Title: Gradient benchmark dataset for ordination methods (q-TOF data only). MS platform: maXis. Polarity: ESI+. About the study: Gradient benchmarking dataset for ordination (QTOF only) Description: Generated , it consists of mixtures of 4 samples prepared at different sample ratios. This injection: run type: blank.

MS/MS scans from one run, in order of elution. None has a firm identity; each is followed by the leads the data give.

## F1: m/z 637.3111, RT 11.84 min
m/z: 147.1170 Int.: 1407 (C11H15+)
m/z: 337.0226 Int.: 3723
m/z: 393.0879 Int.: 6519 (C15H23O8P2+)
m/z: 394.0959 Int.: 1102
m/z: 469.1185 Int.: 1276 (C21H27O8P2+)
m/z: 525.1802 Int.: 4280 (C25H35O8P2+)
m/z: 526.1850 Int.: 2084
m/z: 581.2424 Int.: 10000 (C29H43O8P2+ loss of C4H8)
m/z: 582.2486 Int.: 4148
m/z: 637.3036 Int.: 3328 (precursor)
ID: Tentative composition C33H51O8P2+. This scan alone may not settle the call.
Chance of each structure for C33H50O8P2 [M+H]+: 30% CC(C)(C)c1ccc(OP2(=O)OCC3(CO2)COP(=O)(Oc2ccc(C(C)(C)C)cc2C(C)(C)C)OC3)c(C(C)(C)C)c1; 70% not listed

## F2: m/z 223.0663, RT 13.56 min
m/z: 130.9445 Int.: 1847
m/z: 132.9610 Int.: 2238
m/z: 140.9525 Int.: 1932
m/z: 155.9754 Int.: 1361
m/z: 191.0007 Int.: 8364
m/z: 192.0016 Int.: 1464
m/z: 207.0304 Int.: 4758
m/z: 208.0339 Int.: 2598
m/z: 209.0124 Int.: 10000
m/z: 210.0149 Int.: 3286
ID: Probably not a sample metabolite as such: iron adduct ion, FeC10H17NO+. This scan alone may not settle the call.

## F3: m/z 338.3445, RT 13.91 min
m/z: 97.1014 Int.: 7461 (C7H13+)
m/z: 100.0761 Int.: 7241 (C5H10NO+)
m/z: 107.0867 Int.: 6152 (C8H11+)
m/z: 109.1011 Int.: 5854 (C8H13+)
m/z: 111.0801 Int.: 6172 (C7H11O+)
m/z: 114.0921 Int.: 7754 (C6H12NO+)
m/z: 121.1017 Int.: 10000 (C9H13+)
m/z: 135.1168 Int.: 8818 (C10H15+)
m/z: 149.1318 Int.: 5752 (C11H17+)
m/z: 338.3408 Int.: 5776 (precursor)
ID: Likely formula C22H43NO ([M+H]+, ion C22H44NO+). Likely class: Fatty Acyls.

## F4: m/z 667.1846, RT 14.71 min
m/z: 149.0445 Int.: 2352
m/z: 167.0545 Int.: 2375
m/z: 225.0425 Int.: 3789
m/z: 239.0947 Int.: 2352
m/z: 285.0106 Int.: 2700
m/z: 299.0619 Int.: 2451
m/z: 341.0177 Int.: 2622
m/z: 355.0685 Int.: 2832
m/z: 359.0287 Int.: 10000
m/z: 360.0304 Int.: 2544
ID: Reads as siloxane background ion.

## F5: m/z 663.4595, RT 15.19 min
m/z: 383.1377 Int.: 699 (C22H24O4P+)
m/z: 439.2033 Int.: 3110 (C26H32O4P+)
m/z: 440.2031 Int.: 779
m/z: 495.2654 Int.: 10000 (C30H40O4P+)
m/z: 496.2693 Int.: 3015
m/z: 551.3262 Int.: 4670 (C34H48O4P+)
m/z: 552.3303 Int.: 1603
m/z: 607.3941 Int.: 2145 (C38H56O4P+ loss of C4H8)
m/z: 608.3957 Int.: 1155
m/z: 663.4515 Int.: 605 (precursor)
ID: Likely Tris(2,4-di-tert-butylphenyl)phosphate, CC(C)(C)c1ccc(OP(=O)(Oc2ccc(C(C)(C)C)cc2C(C)(C)C)Oc2ccc(C(C)(C)C)cc2C(C)(C)C)c(C(C)(C)C)c1 (C42H63O4P, [M+H]+).
Chance of each structure for C42H63O4P [M+H]+: 84% Tris(2,4-di-tert-butylphenyl)phosphate, CC(C)(C)c1ccc(OP(=O)(Oc2ccc(C(C)(C)C)cc2C(C)(C)C)Oc2ccc(C(C)(C)C)cc2C(C)(C)C)c(C(C)(C)C)c1; 16% not listed

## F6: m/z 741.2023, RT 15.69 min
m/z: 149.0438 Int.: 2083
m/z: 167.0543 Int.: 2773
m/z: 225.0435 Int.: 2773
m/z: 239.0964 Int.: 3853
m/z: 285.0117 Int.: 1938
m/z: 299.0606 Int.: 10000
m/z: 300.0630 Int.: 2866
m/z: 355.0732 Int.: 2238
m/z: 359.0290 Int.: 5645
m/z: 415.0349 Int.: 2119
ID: Reads as siloxane background ion.

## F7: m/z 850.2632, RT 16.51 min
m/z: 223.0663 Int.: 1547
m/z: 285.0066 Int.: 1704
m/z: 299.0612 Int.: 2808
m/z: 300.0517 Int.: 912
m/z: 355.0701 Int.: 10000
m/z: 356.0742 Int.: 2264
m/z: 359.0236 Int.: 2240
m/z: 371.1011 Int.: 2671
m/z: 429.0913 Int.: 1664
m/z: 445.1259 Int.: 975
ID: Reads as siloxane background ion.
